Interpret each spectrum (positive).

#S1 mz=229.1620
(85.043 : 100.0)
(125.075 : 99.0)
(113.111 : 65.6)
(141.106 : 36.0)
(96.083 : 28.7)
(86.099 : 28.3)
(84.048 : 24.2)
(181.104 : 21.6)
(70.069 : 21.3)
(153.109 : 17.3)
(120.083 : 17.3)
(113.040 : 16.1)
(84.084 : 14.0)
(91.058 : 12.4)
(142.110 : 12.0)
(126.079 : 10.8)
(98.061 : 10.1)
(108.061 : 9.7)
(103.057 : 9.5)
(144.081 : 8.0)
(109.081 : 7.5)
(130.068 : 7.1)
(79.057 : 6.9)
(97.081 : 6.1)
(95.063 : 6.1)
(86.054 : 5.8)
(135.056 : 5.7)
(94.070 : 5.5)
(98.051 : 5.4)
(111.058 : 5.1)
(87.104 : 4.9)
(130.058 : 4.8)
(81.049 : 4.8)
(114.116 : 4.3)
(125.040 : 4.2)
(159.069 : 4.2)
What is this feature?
No annotation. It comes off at 54 s.

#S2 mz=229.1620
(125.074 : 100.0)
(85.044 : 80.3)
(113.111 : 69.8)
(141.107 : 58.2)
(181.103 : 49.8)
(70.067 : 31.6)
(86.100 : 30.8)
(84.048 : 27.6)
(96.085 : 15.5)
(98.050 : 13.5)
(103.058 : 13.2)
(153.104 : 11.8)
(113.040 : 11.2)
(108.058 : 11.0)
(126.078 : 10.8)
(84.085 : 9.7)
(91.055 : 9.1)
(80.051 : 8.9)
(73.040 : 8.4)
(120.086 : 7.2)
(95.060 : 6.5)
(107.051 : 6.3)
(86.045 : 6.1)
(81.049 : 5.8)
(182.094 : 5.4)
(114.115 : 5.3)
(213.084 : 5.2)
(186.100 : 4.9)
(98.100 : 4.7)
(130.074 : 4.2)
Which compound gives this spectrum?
Unassigned. It comes off at 54 s.

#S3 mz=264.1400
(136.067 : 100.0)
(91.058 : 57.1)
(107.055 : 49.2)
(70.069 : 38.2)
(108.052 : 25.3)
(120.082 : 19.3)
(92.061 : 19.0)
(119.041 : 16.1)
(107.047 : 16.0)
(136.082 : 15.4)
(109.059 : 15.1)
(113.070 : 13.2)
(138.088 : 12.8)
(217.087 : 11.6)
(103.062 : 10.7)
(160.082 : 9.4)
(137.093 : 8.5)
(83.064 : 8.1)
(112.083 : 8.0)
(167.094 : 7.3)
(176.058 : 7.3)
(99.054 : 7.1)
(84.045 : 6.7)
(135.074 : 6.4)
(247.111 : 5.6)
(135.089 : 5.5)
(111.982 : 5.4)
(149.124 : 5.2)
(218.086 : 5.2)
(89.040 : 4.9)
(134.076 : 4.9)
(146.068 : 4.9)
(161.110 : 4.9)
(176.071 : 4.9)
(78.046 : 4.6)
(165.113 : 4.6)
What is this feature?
By mass alone: 120.082 C8H10N+, 84.045 C4H6NO+. Commonly read as 120.082 (phenylalanine immonium), though other structures fit. It comes off at 53 s.

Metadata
Species: Burkholderia glumae
Instrument: Xevo G2 Q-Tof
Preparation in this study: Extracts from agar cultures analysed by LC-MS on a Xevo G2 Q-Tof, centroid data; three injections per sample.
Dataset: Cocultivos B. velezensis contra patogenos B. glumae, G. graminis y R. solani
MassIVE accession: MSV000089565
